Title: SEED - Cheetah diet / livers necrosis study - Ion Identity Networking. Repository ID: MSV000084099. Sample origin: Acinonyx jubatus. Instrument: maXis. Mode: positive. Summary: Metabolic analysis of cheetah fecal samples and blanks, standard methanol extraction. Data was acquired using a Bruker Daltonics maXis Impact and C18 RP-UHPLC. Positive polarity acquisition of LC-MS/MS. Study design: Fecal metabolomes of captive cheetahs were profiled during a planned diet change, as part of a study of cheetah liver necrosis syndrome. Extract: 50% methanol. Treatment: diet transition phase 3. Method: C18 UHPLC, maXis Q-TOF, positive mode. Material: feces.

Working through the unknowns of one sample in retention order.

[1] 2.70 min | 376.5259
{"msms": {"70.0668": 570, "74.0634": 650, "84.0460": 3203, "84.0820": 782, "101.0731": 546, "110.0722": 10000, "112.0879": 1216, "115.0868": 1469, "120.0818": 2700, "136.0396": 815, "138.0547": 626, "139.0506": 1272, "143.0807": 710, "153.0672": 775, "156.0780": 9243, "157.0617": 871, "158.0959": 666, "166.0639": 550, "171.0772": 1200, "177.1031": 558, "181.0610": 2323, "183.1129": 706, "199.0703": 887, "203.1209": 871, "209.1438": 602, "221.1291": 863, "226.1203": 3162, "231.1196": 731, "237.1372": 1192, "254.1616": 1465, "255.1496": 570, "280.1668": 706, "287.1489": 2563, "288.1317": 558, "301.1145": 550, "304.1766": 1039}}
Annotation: Small ions: 171.0772 C7H11N2O3+, 157.0617 C6H9N2O3+, 139.0506 C6H7N2O2+, 120.0818 C8H10N+, 115.0868 C5H11N2O+, 84.0820 C5H10N+. No formula scored well. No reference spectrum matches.

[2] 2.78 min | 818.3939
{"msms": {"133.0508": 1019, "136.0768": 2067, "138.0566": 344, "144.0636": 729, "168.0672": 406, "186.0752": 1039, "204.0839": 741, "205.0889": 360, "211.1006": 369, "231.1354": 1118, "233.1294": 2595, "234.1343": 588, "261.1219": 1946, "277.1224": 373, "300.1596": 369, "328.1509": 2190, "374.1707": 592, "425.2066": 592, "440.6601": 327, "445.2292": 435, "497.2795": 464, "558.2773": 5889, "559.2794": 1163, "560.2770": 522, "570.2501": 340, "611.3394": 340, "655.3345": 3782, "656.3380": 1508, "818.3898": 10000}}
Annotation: Small ions: 168.0672 C8H10NO3+, 138.0566 C7H8NO2+, 136.0768 C8H10NO+. No formula scored well. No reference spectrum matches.

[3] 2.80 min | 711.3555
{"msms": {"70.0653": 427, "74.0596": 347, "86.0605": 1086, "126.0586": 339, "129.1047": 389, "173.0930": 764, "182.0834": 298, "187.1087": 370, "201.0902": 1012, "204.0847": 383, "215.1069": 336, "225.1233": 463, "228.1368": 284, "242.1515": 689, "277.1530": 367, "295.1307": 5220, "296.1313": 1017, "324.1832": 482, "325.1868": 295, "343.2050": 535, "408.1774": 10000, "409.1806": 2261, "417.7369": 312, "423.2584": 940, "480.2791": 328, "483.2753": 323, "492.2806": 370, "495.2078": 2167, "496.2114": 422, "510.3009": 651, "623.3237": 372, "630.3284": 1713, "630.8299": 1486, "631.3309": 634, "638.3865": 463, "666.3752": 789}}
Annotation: Small ions: 173.0930 C7H13N2O3+, 86.0605 C4H8NO+. No formula scored well. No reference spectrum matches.

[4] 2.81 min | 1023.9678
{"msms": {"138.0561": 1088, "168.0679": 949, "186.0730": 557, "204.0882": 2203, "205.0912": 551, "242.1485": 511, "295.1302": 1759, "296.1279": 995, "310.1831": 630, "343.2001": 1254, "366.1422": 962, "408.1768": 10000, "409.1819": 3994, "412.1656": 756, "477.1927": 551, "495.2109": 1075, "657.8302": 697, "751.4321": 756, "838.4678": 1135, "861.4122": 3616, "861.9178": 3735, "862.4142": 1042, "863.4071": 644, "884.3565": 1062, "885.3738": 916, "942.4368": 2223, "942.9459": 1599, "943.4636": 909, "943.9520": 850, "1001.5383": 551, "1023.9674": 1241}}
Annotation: Precursor loses C6H10O5 to 861.9178. Small ions: 138.0561 C7H8NO2+. No formula scored well. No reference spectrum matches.

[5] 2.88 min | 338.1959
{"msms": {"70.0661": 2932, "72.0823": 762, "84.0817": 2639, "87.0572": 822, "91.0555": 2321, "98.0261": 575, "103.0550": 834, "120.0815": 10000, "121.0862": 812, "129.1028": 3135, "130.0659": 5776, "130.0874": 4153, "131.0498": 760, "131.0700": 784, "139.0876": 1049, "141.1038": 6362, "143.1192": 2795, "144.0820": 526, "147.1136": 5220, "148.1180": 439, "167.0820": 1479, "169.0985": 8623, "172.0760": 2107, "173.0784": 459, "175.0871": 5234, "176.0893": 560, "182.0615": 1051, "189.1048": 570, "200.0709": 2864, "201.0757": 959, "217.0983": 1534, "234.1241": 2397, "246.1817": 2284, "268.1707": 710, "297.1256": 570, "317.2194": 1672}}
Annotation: Small ions: 147.1136 C6H15N2O2+, 144.0820 C10H10N+, 143.1192 C7H15N2O+, 141.1038 C7H13N2O+, 139.0876 C7H11N2O+, 130.0874 C6H12NO2+, 130.0659 C9H8N+, 120.0815 C8H10N+, 103.0550 C8H7+, 91.0555 C7H7+, 84.0817 C5H10N+, 70.0661 C4H8N+. No formula scored well. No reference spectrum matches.

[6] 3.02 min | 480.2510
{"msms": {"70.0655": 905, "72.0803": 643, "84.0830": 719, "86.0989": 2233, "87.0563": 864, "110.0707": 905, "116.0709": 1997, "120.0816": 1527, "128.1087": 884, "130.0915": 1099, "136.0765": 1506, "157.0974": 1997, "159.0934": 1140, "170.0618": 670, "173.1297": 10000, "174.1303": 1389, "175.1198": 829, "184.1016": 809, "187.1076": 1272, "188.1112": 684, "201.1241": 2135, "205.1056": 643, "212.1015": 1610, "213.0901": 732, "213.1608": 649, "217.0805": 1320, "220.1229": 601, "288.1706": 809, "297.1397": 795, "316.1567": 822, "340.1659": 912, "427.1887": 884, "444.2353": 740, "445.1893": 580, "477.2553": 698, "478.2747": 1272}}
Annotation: Small ions: 128.1087 C7H14NO+, 120.0816 C8H10N+, 116.0709 C5H10NO2+, 87.0563 C3H7N2O+, 72.0803 C4H10N+, 70.0655 C4H8N+. No formula scored well. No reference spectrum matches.

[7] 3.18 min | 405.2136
{"msms": {"72.0817": [823, "C4H10N+"], "86.0962": [1447, "C5H12N+"], "110.0716": [986, "C5H8N3+"], "116.0703": 1453, "128.1078": [1621, "C7H14NO+"], "130.0653": [493, "C9H8N+"], "136.0766": [1265, "C8H10NO+"], "143.0827": [512, "C6H11N2O2+"], "146.0604": [1946, "C9H8NO+"], "155.1225": 649, "159.0923": [1803, "C10H11N2+"], "170.0614": [525, "C11H8NO+"], "173.1264": 1627, "188.0713": [10000, "C11H10NO2+"], "189.0737": 1213, "199.1808": [811, "C11H23N2O+"], "201.1210": 811, "205.0982": [4346, "C11H13N2O2+"], "243.0915": 720, "244.1417": 655, "289.1115": 525, "306.1466": [1271, "C15H20N3O4+ (loss of C5H9NO)"], "348.1408": 862}}
Annotation: Likely CC(C)C(N)C(=O)NC(C(=O)NC(Cc1c[nH]c2ccccc12)C(=O)O)C(C)O or a close isomer (C20H28N4O5, [M+H]+). Class: Polypeptides. Confidence 0.71.
Candidates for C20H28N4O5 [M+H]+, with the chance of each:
- CC(C)C(N)C(=O)NC(C(=O)NC(Cc1c[nH]c2ccccc12)C(=O)O)C(C)O 71%
- none of these 29%

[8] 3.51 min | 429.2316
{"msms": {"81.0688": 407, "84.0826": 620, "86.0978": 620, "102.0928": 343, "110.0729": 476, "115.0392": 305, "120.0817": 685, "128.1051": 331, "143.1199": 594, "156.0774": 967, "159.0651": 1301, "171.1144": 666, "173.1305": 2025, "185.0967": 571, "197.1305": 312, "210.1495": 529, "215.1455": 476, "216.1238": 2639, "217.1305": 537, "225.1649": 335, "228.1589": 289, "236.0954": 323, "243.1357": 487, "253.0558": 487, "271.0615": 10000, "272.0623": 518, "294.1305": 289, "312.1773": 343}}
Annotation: Small ions: 156.0774 C6H10N3O2+, 120.0817 C8H10N+, 86.0978 C5H12N+. No formula scored well. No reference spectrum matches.
